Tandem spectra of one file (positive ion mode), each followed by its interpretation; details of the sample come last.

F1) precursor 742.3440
106.0281 <251> "C6H4NO+"
124.0389 <976> "C6H6NO2+"
171.1176 <125> "C13H15+"
249.1633 <231> "C19H21+"
267.1733 <370> "C19H23O+"
277.1581 <628> "C20H21O+"
285.1828 <251> "C19H25O2+"
295.1669 <736> "C20H23O2+"
296.1752 <64>
313.1809 <222> "C20H25O3+"
337.1771 <114>
355.1894 <96> "C22H27O4+"
390.2024 <72>
400.1909 <166> "C26H26NO3+"
415.2086 <87> "C24H31O6+"
418.1968 <193> "C23H30O7+•"
436.2126 <123> "C26H30NO5+"
478.2238 <103> "C28H32NO6+"
502.2601 <142> "C31H36NO5+"
510.2807 <209> "C27H42O9+•"
520.2717 <137>
538.2414 <72> "C30H36NO8+"
562.2722 <232> "C37H38O5+•"
580.2897 <101> "C33H42NO8+"
622.3034 <85> "C35H44NO9+"
640.3072 <83>
682.3269 <189> "C37H48NO11+"
742.3452 <999> "precursor"
ID: Likely formula C39H51NO13 ([M+H]+, ion C39H52NO13+). A better scan would help confirm this. (p = 0.81). Eluted at 7.8 min.

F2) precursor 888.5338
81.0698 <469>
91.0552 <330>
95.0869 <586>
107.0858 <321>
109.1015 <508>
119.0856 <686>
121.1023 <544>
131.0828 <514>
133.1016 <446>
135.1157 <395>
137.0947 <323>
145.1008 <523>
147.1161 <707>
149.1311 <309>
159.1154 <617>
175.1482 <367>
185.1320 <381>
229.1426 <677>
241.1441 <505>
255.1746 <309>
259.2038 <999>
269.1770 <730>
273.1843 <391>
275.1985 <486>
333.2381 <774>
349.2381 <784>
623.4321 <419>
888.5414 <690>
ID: Small ions: 145.1008 C11H13+, 133.1016 C10H13+, 121.1023 C9H13+, 119.0856 C9H11+, 109.1015 C8H13+, 107.0858 C8H11+, 91.0552 C7H7+, 81.0698 C6H9+. Eluted at 7.4 min.

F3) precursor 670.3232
106.0293 <68> "C6H4NO+"
124.0393 <764> "C6H6NO2+"
173.1318 <75> "C13H17+"
209.1307 <65>
223.1460 <90>
251.1792 <287> "C19H23+"
261.1627 <79> "C20H21+"
269.1896 <162> "C19H25O+"
279.1736 <999> "C20H23O+"
280.1775 <140>
297.1840 <524> "C20H25O2+"
298.1872 <66>
309.1470 <84> "C20H21O3+"
311.1990 <67> "C21H27O2+"
327.1573 <89> "C20H23O4+"
329.2131 <64>
339.1951 <228> "C22H27O3+"
357.2047 <68> "C22H29O4+"
399.2151 <251> "C24H31O5+"
402.2067 <165> "C26H28NO3+"
410.2286 <77>
420.2158 <160> "C26H30NO4+"
462.2257 <69> "C28H32NO5+"
480.2379 <116> "C28H34NO6+"
522.2488 <255> "C30H36NO7+"
540.2578 <133> "C30H38NO8+"
582.2672 <65> "C32H40NO9+"
670.3217 <688> "precursor"
ID: Likely formula C36H47NO11 ([M+H]+, ion C36H48NO11+). (p = 0.90). Eluted at 7.5 min.

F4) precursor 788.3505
237.1265 <109> "C17H17O+"
265.1569 <204> "C19H21O+"
275.1428 <100> "C20H19O+"
283.1678 <258> "C19H23O2+"
293.1526 <814> "C20H21O2+"
311.1630 <999> "C20H23O3+"
312.1660 <79>
325.1794 <247> "C21H25O3+"
329.1736 <211> "C20H25O4+"
335.1621 <133> "C22H23O3+"
343.1892 <104> "C21H27O4+"
353.1735 <641> "C22H25O4+"
371.1844 <394> "C22H27O5+"
395.1840 <84> "C24H27O5+"
413.1953 <219> "C24H29O6+"
429.2069 <98> "C28H29O4+"
447.2145 <80> "C28H31O5+"
479.2422 <145> "C29H35O6+"
489.2248 <359> "C30H33O6+"
507.2369 <248> "C30H35O7+"
521.2505 <175> "C31H37O7+"
549.2476 <843> "C32H37O8+"
550.2490 <140>
591.2623 <223>
609.2676 <214> "C34H41O10+"
651.2800 <196> "C36H43O11+"
711.2997 <253> "C38H47O13+"
788.3484 <167> "precursor"
ID: Likely formula C40H50O15 ([M+NH4]+, ion C40H54NO15+). (p = 0.85). Eluted at 7.6 min.

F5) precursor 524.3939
81.0692 <447> "C6H9+"
93.0699 <535> "C7H9+"
95.0851 <490> "C7H11+"
105.0683 <457>
107.0850 <661> "C8H11+"
109.1012 <778> "C8H13+"
119.0856 <459> "C9H11+"
121.1011 <339> "C9H13+"
123.1152 <516>
125.0950 <638> "C8H13O+"
131.0844 <331> "C10H11+"
133.1015 <912> "C10H13+"
135.1160 <697> "C10H15+"
143.0857 <319> "C11H11+"
143.1053 <389>
145.1011 <853> "C11H13+"
147.1162 <761> "C11H15+"
151.1118 <280> "C10H15O+"
157.1009 <429> "C12H13+"
159.1071 <999>
159.1145 <734>
161.1341 <484>
171.1170 <374> "C13H15+"
173.1319 <319> "C13H17+"
185.1324 <487> "C14H17+"
197.1313 <313> "C15H17+"
201.1651 <333> "C15H21+"
213.1614 <302>
ID: Likely formula C30H50O6 ([M+NH4]+, ion C30H54NO6+). (p = 0.85). Eluted at 7.9 min.

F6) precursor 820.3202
105.0336 <436> "C7H5O+"
106.0286 <142> "C6H4NO+"
124.0395 <286> "C6H6NO2+"
265.1579 <175> "C19H21O+"
283.1682 <117> "C19H23O2+"
293.1526 <360> "C20H21O2+"
311.1637 <207> "C20H23O3+"
325.1801 <64> "C21H25O3+"
353.1743 <82> "C22H25O4+"
416.1857 <136> "C26H26NO4+"
434.1952 <104> "C26H28NO5+"
538.2222 <233> "C33H32NO6+"
556.2351 <153>
570.2482 <67> "C34H36NO7+"
580.2329 <83> "C35H34NO7+"
598.2437 <654> "C35H36NO8+"
599.2468 <172>
616.2541 <162> "C35H38NO9+"
640.2493 <128>
658.2671 <437> "C37H40NO10+"
659.2695 <107>
700.2775 <218> "C39H42NO11+"
718.2869 <665> "C39H44NO12+"
719.2906 <198>
760.2963 <999> "C41H46NO13+"
761.3030 <315> "C41H47NO13+•"
778.3056 <65> "C41H48NO14+"
820.3203 <358> "precursor"
ID: Likely formula C43H49NO15 ([M+H]+, ion C43H50NO15+). (p = 0.82). Eluted at 7.6 min.

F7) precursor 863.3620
85.0691 <36>
95.0866 <61> "C7H11+"
99.0809 <36> "C6H11O+"
105.0326 <27> "C7H5O+"
106.0302 <61>
109.0624 <38>
109.1020 <40> "C8H13+"
124.0398 <326> "C6H6NO2+"
143.0858 <52> "C11H11+"
171.1227 <33>
266.1628 <29>
273.1324 <31> "C13H21O6+"
284.1654 <48> "C18H22NO2+"
293.1591 <91> "C13H25O7+"
293.2234 <31> "C17H29N2O2+"
434.1925 <92> "C33H24N+"
435.1975 <40>
466.2124 <44> "C16H36NO14+"
476.2004 <37>
536.2698 <47> "C24H42NO12+"
578.2853 <61>
578.3489 <33>
579.2764 <31>
638.2951 <73>
698.3225 <88> "C37H48NO12+"
740.3210 <89>
741.3474 <38>
863.3624 <999> "precursor"
ID: Tentative composition C45H55N2O15+. This ion alone may not settle the call. (p = 0.55). Eluted at 7.8 min.

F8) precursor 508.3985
81.0705 <349> "C6H9+"
95.0846 <463> "C7H11+"
105.0695 <361> "C8H9+"
107.0842 <563>
109.0994 <999>
119.0854 <683> "C9H11+"
121.0998 <505>
125.0939 <299>
131.0864 <305> "C10H11+"
133.1015 <599> "C10H13+"
135.1192 <992>
143.1062 <368> "C8H15O2+"
145.1049 <481>
147.1160 <436> "C11H15+"
149.1325 <384> "C11H17+"
157.1012 <350> "C12H13+"
159.1197 <654>
161.1337 <469> "C12H17+"
171.1184 <451>
173.1322 <500> "C13H17+"
175.1478 <598> "C13H19+"
177.1642 <311> "C13H21+"
187.1478 <478> "C14H19+"
189.1633 <327> "C14H21+"
201.1637 <370> "C15H21+"
203.1808 <368> "C15H23+"
211.1493 <299> "C16H19+"
439.3589 <492>
ID: Likely formula C30H50O5 ([M+NH4]+, ion C30H54NO5+). (p = 0.93). Eluted at 7.5 min.

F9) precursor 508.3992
81.0703 <329> "C6H9+"
93.0693 <411> "C7H9+"
95.0861 <477> "C7H11+"
107.0859 <479> "C8H11+"
109.1009 <712> "C8H13+"
119.0854 <511> "C9H11+"
121.1029 <441>
125.0967 <567> "C8H13O+"
127.1100 <456>
133.0997 <430>
135.1166 <781> "C10H15+"
143.1054 <599> "C8H15O2+"
145.1001 <343> "C11H13+"
147.1150 <999>
149.1324 <357> "C11H17+"
159.1159 <635> "C12H15+"
161.1302 <486>
163.1473 <357> "C12H19+"
175.1475 <383> "C13H19+"
177.1641 <357> "C13H21+"
187.1473 <422> "C14H19+"
201.1623 <379> "C15H21+"
203.1773 <326>
213.1632 <360> "C16H21+"
217.1547 <331>
273.2182 <327>
455.3478 <449>
473.3604 <399> "C30H49O4+"
ID: Ion formula C30H54NO5+; adduct and structure open. (p = 0.99). Eluted at 7.6 min.

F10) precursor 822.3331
105.0327 <889> "C7H5O+"
106.0307 <369>
124.0387 <594> "C6H6NO2+"
205.1198 <103>
281.1525 <464> "C19H21O2+"
299.1592 <111>
309.1485 <730> "C20H21O3+"
310.1563 <101> "C20H22O3+•"
327.1584 <567> "C20H23O4+"
341.1746 <117> "C21H25O4+"
359.1833 <104> "C21H27O5+"
397.1935 <113> "C31H25+"
404.1810 <110> "C22H28O7+•"
432.1834 <250>
450.1942 <304>
554.2244 <119> "C26H36NO12+"
572.2260 <175> "C33H34NO8+"
632.2578 <101> "C28H42NO15+"
642.2739 <231>
660.2878 <297>
661.2812 <132>
674.2869 <98>
702.2990 <273> "C40H46O11+•"
720.3011 <647> "C39H46NO12+"
762.3079 <999> "C41H48NO13+"
763.3208 <309> "C41H49NO13+•"
804.3395 <102>
822.3389 <581> "precursor"
ID: Likely formula C43H51NO15 ([M+H]+, ion C43H52NO15+). (p = 0.79). Eluted at 7.8 min.

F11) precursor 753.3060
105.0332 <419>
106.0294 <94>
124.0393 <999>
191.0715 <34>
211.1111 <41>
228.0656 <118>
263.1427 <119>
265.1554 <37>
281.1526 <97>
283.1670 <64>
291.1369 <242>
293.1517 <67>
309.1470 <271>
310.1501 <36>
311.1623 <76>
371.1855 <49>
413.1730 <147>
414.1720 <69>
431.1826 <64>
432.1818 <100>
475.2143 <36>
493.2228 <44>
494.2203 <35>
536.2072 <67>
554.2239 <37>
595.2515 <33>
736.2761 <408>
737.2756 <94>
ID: Candidate ion formulas, none certain: C35H49N2O16+ 0.29; C48H41N4O5+ 0.08. Eluted at 7.6 min.

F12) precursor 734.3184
105.0331 <455> "C7H5O+"
159.0797 <132> "C11H11O+"
187.0744 <279> "C12H11O2+"
219.1008 <244> "C13H15O3+"
237.1624 <147> "C18H21+"
247.0954 <181> "C14H15O4+"
255.1735 <141> "C18H23O+"
265.1590 <409> "C19H21O+"
279.1218 <211> "C15H19O5+"
283.1681 <704> "C19H23O2+"
293.1535 <330> "C20H21O2+"
301.1781 <190> "C19H25O3+"
307.1169 <125> "C16H19O6+"
311.1630 <432> "C20H23O3+"
323.1261 <220> "C20H19O4+"
325.1786 <477> "C21H25O3+"
343.1895 <281> "C21H27O4+"
353.1745 <154> "C22H25O4+"
371.1855 <195> "C22H27O5+"
383.1491 <153> "C22H23O6+"
385.2007 <196> "C23H29O5+"
403.2116 <144> "C23H31O6+"
445.2219 <210> "C25H33O7+"
473.2153 <457> "C26H33O8+"
475.2092 <172> "C29H31O6+"
595.2524 <999> "C33H39O10+"
596.2584 <218>
734.3173 <191> "precursor"
ID: Tentatively C=C1C(OC(=O)c2ccccc2)C(OC(C)=O)C(=O)C(C)(C)C=CC(C)C(=O)C2(OC(C)=O)CC(C)C(OC(=O)c3ccccc3)C2C1OC(C)=O or a related isomer (C40H44O12, [M+NH4]+). (p = 0.50). Eluted at 7.9 min.

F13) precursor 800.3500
106.0286 <87> "C6H4NO+"
124.0385 <291> "C6H6NO2+"
265.1601 <138> "C19H21O+"
275.1429 <53> "C20H19O+"
283.1704 <83> "C19H23O2+"
293.1533 <258> "C20H21O2+"
311.1607 <223>
353.1731 <83> "C22H25O4+"
416.1837 <79> "C26H26NO4+"
434.1951 <132> "C26H28NO5+"
466.2242 <70> "C27H32NO6+"
476.2037 <60>
494.2178 <119> "C28H32NO7+"
518.2503 <174>
536.2679 <125>
560.2652 <54> "C33H38NO7+"
578.2739 <535> "C33H40NO8+"
579.2792 <123>
596.2856 <127> "C33H42NO9+"
620.2820 <151>
638.2953 <329> "C35H44NO10+"
639.2968 <128>
680.3051 <148> "C37H46NO11+"
698.3179 <638> "C37H48NO12+"
699.3206 <168>
740.3289 <999> "C39H50NO13+"
741.3322 <354>
800.3453 <454> "precursor"
ID: Likely formula C41H53NO15 ([M+H]+, ion C41H54NO15+). (p = 0.88). Eluted at 7.8 min.
Structure candidates for C41H53NO15 [M+H]+, most likely first: 18% CCC(=O)OC1C2C=C(COC(C)=O)C(OC(=O)C(C)C)C(OC(C)=O)C(OC(=O)c3cccnc3)C(C)(C)C=CC(C)C(=O)C2(OC(C)=O)CC1(C)OC(C)=O; 82% none of these

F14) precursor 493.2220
105.0318 <151>
105.0678 <62>
133.0981 <113>
159.0798 <57> "C11H11O+"
161.0947 <71>
163.1428 <61>
165.0897 <92>
187.1175 <70>
191.0691 <60> "C11H11O3+"
197.1285 <100>
213.1271 <65> "C15H17O+"
214.1337 <118> "C15H18O+•"
265.1598 <122> "C19H21O+"
269.1185 <62> "C17H17O3+"
269.1519 <108> "C18H21O2+"
275.1454 <66>
283.1673 <208> "C19H23O2+"
284.1752 <63>
287.1642 <88> "C18H23O3+"
293.1514 <303> "C20H21O2+"
311.1660 <619> "C20H23O3+"
312.1664 <99>
313.1798 <102> "C20H25O3+"
329.1757 <999> "C20H25O4+"
330.1763 <83>
430.3374 <61>
457.3624 <86>
475.2905 <123>
ID: Tentative composition C29H33O7+. (p = 0.86). Eluted at 7.7 min.
Structure candidates for C29H32O7 [M+H]+, most likely first: 10% Anthoptilide D, CC(=O)OC1C(=O)C=C(C)C2CC3=C(C)C(=O)OC3C=C(C)CCC(OC(=O)c3ccccc3)C21C; 90% none of these

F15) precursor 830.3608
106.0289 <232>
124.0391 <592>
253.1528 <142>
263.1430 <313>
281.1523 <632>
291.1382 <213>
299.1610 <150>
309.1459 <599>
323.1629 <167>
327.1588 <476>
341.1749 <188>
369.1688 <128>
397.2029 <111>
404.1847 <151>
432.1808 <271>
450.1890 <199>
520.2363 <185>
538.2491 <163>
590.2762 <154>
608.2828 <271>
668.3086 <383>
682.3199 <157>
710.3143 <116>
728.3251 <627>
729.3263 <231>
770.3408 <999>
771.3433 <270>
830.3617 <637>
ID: Precursor loses C2H4O2 to 770.3408, C6H10O5 to 668.3086. Eluted at 7.7 min.

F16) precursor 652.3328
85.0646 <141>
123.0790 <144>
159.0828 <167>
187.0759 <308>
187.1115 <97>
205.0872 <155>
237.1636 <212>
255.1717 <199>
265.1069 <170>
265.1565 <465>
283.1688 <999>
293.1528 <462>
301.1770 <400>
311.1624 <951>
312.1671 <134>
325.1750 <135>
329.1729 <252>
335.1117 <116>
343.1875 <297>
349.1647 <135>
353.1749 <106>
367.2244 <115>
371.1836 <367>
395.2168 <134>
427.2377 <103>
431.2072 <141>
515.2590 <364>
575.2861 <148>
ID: Unknown. Eluted at 7.6 min.

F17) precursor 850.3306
105.0323 <698> "C7H5O+"
106.0295 <305> "C6H4NO+"
117.0913 <150> "C6H13O2+"
124.0383 <683> "C6H6NO2+"
175.1288 <122>
253.1185 <131>
260.1298 <187> "C15H18NO3+"
263.1408 <243>
281.1535 <639> "C19H21O2+"
291.1394 <195> "C20H19O2+"
309.1449 <570>
323.1641 <198> "C21H23O3+"
327.1606 <436> "C20H23O4+"
341.1756 <183> "C21H25O4+"
404.1830 <178>
432.1852 <187> "C19H30NO10+"
464.2060 <147> "C27H30NO6+"
554.2205 <126>
628.2599 <280> "C29H42NO14+"
646.2630 <202> "C36H40NO10+"
688.2690 <397>
702.2889 <191> "C39H44NO11+"
730.2830 <132> "C40H44NO12+"
748.3052 <383> "C41H48O13+•"
749.3045 <124>
790.3090 <999> "C42H48NO14+"
791.3135 <253>
850.3348 <339> "precursor"
ID: Likely formula C44H51NO16 ([M+H]+, ion C44H52NO16+). (p = 0.75). Eluted at 7.6 min.

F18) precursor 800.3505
106.0274 <195>
124.0393 <711> "C6H6NO2+"
265.1566 <272> "C19H21O+"
275.1433 <90> "C20H19O+"
283.1695 <167> "C19H23O2+"
293.1526 <478> "C20H21O2+"
311.1629 <417> "C20H23O3+"
325.1766 <88>
335.1635 <77> "C22H23O3+"
353.1745 <130> "C22H25O4+"
416.1839 <157> "C26H26NO4+"
434.1942 <127> "C26H28NO5+"
452.2063 <96> "C26H30NO6+"
476.2074 <146> "C28H30NO6+"
494.2220 <116> "C21H36NO12+"
518.2528 <190> "C31H36NO6+"
536.2275 <85> "C30H34NO8+"
536.2659 <152>
578.2748 <724> "C33H40NO8+"
579.2805 <98>
596.2822 <189>
638.2936 <514> "C35H44NO10+"
680.3046 <263> "C37H46NO11+"
698.3162 <760> "C37H48NO12+"
699.3253 <148>
740.3268 <999> "C39H50NO13+"
741.3337 <308> "C39H51NO13+•"
800.3467 <577> "precursor"
ID: Likely formula C41H53NO15 ([M+H]+, ion C41H54NO15+). (p = 0.88). Eluted at 7.6 min.
Structure candidates for C41H53NO15 [M+H]+, most likely first: 18% CCC(=O)OC1C2C=C(COC(C)=O)C(OC(=O)C(C)C)C(OC(C)=O)C(OC(=O)c3cccnc3)C(C)(C)C=CC(C)C(=O)C2(OC(C)=O)CC1(C)OC(C)=O; 82% none of these

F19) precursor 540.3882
81.0701 <890> "C6H9+"
93.0688 <390> "C7H9+"
95.0853 <900> "C7H11+"
105.0683 <404>
107.0856 <999> "C8H11+"
109.0621 <313>
109.1029 <631>
119.0856 <561> "C9H11+"
121.0991 <506>
123.1159 <250> "C9H15+"
125.0955 <787> "C8H13O+"
133.1013 <677> "C10H13+"
135.1156 <743> "C10H15+"
145.1000 <235> "C11H13+"
147.1178 <669> "C11H15+"
149.0960 <310> "C10H13O+"
149.1331 <299> "C11H17+"
151.1091 <234>
159.1143 <584>
161.1315 <667> "C12H17+"
163.1122 <254> "C11H15O+"
173.1348 <348>
175.1457 <448>
185.1365 <284>
187.1491 <333> "C14H19+"
199.1461 <277>
201.1628 <331> "C15H21+"
217.1529 <233>
ID: Likely formula C30H50O7 ([M+NH4]+, ion C30H54NO7+). A better scan would help confirm this. (p = 0.83). Eluted at 7.8 min.

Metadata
Source: Euphorbia cyparissias
Acquired on: Maxis II q-TOF
Preparation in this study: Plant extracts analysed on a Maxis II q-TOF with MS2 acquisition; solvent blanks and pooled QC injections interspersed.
Dataset: Various plant parts
Accession: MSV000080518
